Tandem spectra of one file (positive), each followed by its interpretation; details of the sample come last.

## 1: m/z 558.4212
57.034 4
59.050 100 C3H7O+
87.044 2
89.060 7 C4H9O2+
90.977 2
115.075 4
117.091 34 C6H13O2+
133.086 2
175.133 4 C9H19O3+
332.812 2
362.783 4
364.782 7
377.755 2
387.225 7 C16H35O10+
Assignment: Tentatively PPG (9), CC(O)COC(C)COC(C)COC(C)COC(C)COC(C)COC(C)COC(C)COC(C)CO (C27H56O10, [M+NH4]+). Likely class: Organooxygen compounds. Retention 2803 s.
Chance of each structure for C27H56O10 [M+NH4]+: PPG (9), CC(O)COC(C)COC(C)COC(C)COC(C)COC(C)COC(C)COC(C)COC(C)CO: 0.57; other: 0.43

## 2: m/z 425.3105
57.034 9 C3H5O+
57.071 8 C4H9+
59.050 100 C3H7O+
67.055 4 C5H7+
69.071 7 C5H9+
71.086 7 C5H11+
81.070 8 C6H9+
83.086 6 C6H11+
85.102 4
86.097 5
89.060 3
90.977 2
95.086 9 C7H11+
97.102 5 C7H13+
101.060 16 C5H9O2+
109.102 4 C8H13+
111.117 2
115.076 2
117.091 21 C6H13O2+
121.101 3
123.117 3
135.116 4
150.969 3
155.070 6 C8H11O3+
175.133 3
212.905 4
256.895 2
266.248 3
270.892 2
274.904 5
281.136 3
347.203 2
365.190 8
393.209 3
393.285 3
411.259 5
Assignment: Likely PPG (7), CC(O)COC(C)COC(C)COC(C)COC(C)COC(C)COC(C)CO or a close isomer (C21H44O8, [M+H]+). Likely class: Organooxygen compounds. Retention 2803 s.
Chance of each structure for C21H44O8 [M+H]+: PPG (7), CC(O)COC(C)COC(C)COC(C)COC(C)COC(C)COC(C)CO: 0.25; CC(O)COCC(C)OCC(C)OCC(C)OCC(C)OCC(C)OCC(C)O: 0.06; other: 0.69

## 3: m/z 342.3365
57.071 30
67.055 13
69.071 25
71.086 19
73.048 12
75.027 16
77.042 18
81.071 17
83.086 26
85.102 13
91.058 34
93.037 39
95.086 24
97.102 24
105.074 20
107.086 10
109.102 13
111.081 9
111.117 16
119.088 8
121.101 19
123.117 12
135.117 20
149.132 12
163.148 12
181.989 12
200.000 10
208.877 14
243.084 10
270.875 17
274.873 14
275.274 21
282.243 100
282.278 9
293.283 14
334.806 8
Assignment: Composition C21H44NO2+; not identified further. Another ion of the same compound would help confirm this. Retention 2806 s.

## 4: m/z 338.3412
55.055 15 C4H7+
57.071 57 C4H9+
59.050 34 C3H7O+
60.082 57 C3H10N+
66.943 49
66.946 14
69.071 53 C5H9+
71.086 16 C5H11+
81.070 32 C6H9+
83.086 75 C6H11+
85.102 15 C6H13+
93.070 13 C7H9+
95.086 61 C7H11+
97.102 65 C7H13+
101.060 40
107.086 36 C8H11+
109.102 46 C8H13+
111.117 30 C8H15+
121.102 35 C9H13+
125.096 28 C8H13O+
135.116 60
142.939 34
153.127 13 C10H17O+
170.963 13
217.084 30
256.880 62
258.876 15
270.876 73
277.195 25
282.858 16
298.858 34
300.869 100
303.304 24
312.837 13
321.314 14
338.343 36 C22H44NO+ precursor
Assignment: Composition C22H44NO+; not identified further. Retention 2808 s.

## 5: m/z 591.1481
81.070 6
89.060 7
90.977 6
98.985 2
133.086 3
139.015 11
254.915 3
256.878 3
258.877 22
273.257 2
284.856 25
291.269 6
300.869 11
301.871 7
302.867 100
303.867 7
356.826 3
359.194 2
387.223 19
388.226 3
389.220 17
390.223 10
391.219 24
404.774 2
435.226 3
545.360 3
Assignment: Small ions: 89.060 C4H9O2+, 81.070 C6H9+. No confident formula. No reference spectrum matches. Retention 2810 s.

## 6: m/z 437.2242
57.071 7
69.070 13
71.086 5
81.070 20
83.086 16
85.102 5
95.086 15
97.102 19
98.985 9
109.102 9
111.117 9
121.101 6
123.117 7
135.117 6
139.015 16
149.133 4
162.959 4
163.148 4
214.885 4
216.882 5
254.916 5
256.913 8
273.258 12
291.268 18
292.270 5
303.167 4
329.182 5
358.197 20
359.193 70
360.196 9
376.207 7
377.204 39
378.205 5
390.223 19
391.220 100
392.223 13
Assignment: Mass differences fit CH2O2 to 391.220, C2H4O2 to 377.204. Small ions: 123.117 C9H15+, 121.101 C9H13+, 111.117 C8H15+, 109.102 C8H13+, 97.102 C7H13+, 95.086 C7H11+, 83.086 C6H11+, 81.070 C6H9+, 71.086 C5H11+, 69.070 C5H9+. No confident formula. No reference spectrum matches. Retention 2810 s.

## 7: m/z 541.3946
57.034 8 C3H5O+
59.050 100 C3H7O+
85.102 3
89.060 11 C4H9O2+
90.977 12
101.060 24 C5H9O2+
115.076 3
117.091 22 C6H13O2+
133.086 4
236.783 3
274.954 3
336.803 2
342.797 3
344.798 2
355.136 2
364.782 2
366.779 3
368.777 2
477.573 2
Assignment: Tentatively PPG (9), CC(O)COC(C)COC(C)COC(C)COC(C)COC(C)COC(C)COC(C)COC(C)CO (C27H56O10, [M+H]+). Likely class: Organooxygen compounds. Retention 2811 s.
Chance of each structure for C27H56O10 [M+H]+: PPG (9), CC(O)COC(C)COC(C)COC(C)COC(C)COC(C)COC(C)COC(C)COC(C)CO: 0.62; other: 0.38

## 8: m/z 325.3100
55.055 15 C4H7+
57.071 91 C4H9+
59.050 8 C3H7O+
67.055 30 C5H7+
69.071 84 C5H9+
71.086 71 C5H11+
81.070 78 C6H9+
83.086 88 C6H11+
85.102 47 C6H13+
93.070 31 C7H9+
95.086 71 C7H11+
97.065 28 C6H9O+
97.102 100 C7H13+
107.086 39 C8H11+
109.102 62 C8H13+
111.081 30 C7H11O+
111.117 52 C8H15+
115.076 9 C6H11O2+
121.101 86 C9H13+
123.117 33 C9H15+
125.096 28 C8H13O+
125.133 15 C9H17+
135.117 95 C10H15+
137.132 13 C10H17+
139.112 22 C9H15O+
149.132 70 C11H17+
153.127 16 C10H17O+
163.148 50 C12H19+
167.143 11 C11H19O+
177.164 28 C13H21+
191.180 20
205.195 14
219.211 13
275.273 90 C20H35+
293.283 45
296.834 17
Assignment: [M+H-H2O]+ of C21H42O3; a weak lead is methyl 7-hydroxyicosanoate, CCCCCCCCCCCCCC(O)CCCCCC(=O)OC or something close to it. Likely class: Fatty Acyls. Retention 2812 s.

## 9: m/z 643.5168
57.070 2
59.050 7 C3H7O+
67.055 7 C5H7+
69.071 5 C5H9+
81.070 7 C6H9+
83.086 5 C6H11+
89.060 2
90.977 5
95.086 8 C7H11+
97.102 2
101.060 5 C5H9O2+
109.102 6 C8H13+
121.102 2
133.101 2
256.263 4
262.253 52 C18H32N+
263.256 5
280.263 19
387.223 5
500.483 100 C34H62NO+
501.487 13
518.494 24 C34H64NO2+
519.494 4
Assignment: [M+H]+ of C36H71N2O5P; a weak lead is CCCCCCCCCC=CCCC=CC(O)C(COP(=O)(O)CCN)NC(=O)CCCCCCCCCCCCCCC or something close to it. Likely class: Sphingolipids. Retention 2812 s.
Chance of each structure for C36H71N2O5P [M+H]+: CCCCCCCCCC=CCCC=CC(O)C(COP(=O)(O)CCN)NC(=O)CCCCCCCCCCCCCCC: 0.38; other: 0.62

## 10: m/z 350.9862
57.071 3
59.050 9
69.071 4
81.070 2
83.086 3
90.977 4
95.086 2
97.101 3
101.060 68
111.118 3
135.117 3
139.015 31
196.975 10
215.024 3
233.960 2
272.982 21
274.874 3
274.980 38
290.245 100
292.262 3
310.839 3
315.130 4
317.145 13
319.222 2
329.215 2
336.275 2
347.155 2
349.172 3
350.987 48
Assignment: Small ions: 101.060 C5H9O2+, 59.050 C3H7O+. No confident formula. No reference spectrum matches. Retention 2813 s.

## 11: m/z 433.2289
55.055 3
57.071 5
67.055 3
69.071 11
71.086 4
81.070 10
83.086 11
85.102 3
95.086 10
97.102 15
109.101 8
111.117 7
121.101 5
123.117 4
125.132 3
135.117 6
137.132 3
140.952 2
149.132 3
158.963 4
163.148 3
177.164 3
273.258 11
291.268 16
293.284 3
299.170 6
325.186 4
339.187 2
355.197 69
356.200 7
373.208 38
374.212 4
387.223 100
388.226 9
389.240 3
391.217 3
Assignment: Small ions: 111.117 C8H15+, 109.101 C8H13+, 97.102 C7H13+, 95.086 C7H11+, 83.086 C6H11+, 81.070 C6H9+, 69.071 C5H9+. Ranked ion formulas (unconfirmed): C17H37O12+ (76% of fragment height). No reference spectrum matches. Retention 2814 s.

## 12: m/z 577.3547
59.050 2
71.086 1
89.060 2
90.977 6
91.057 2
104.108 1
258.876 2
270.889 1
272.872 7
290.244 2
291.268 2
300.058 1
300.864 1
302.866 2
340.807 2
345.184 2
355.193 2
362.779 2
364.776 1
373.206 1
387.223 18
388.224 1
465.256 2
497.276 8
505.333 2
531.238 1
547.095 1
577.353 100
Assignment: Small ions: 89.060 C4H9O2+, 59.050 C3H7O+. No confident formula. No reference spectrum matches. Retention 2816 s.

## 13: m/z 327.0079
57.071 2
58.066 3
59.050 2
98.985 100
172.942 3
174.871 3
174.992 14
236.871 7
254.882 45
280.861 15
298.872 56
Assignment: Tentative composition C9H19Cl3O4P+. Much of the strong signal is not assigned to this ion. Retention 2816 s.

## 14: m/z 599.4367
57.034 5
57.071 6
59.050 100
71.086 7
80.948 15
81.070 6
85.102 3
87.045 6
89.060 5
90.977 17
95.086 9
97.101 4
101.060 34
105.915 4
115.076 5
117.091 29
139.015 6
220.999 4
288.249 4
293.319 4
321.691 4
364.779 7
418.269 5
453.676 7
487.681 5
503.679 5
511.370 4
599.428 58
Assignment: Small ions: 117.091 C6H13O2+, 115.076 C6H11O2+, 101.060 C5H9O2+, 95.086 C7H11+, 89.060 C4H9O2+, 81.070 C6H9+, 71.086 C5H11+, 57.071 C4H9+. No confident formula. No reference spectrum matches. Retention 2817 s.

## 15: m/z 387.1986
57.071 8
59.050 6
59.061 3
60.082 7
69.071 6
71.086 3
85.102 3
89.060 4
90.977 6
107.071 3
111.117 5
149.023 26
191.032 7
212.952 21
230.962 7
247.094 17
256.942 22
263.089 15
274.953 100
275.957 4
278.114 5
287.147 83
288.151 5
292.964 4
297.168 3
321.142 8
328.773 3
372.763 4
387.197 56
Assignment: Small ions: 149.023 C8H5O3+, 69.071 C5H9+. No confident formula. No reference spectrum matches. Retention 2820 s.

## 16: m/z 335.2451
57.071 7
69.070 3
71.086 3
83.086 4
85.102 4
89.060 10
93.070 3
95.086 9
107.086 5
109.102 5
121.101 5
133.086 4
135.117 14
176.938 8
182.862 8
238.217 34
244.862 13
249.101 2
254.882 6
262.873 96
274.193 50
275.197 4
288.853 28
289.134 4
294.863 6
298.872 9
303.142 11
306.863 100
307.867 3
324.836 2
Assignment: Small ions: 135.117 C10H15+, 121.101 C9H13+, 109.102 C8H13+, 95.086 C7H11+, 89.060 C4H9O2+. No confident formula. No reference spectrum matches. Retention 2824 s.

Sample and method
Species: Bathymodiolus gladius
Mass spectrometer: Q Exactive
Preparation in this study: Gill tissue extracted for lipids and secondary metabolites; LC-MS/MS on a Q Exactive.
Material: gill tissue
Dataset: Bathymodiolus comp
Tags: metabolomics
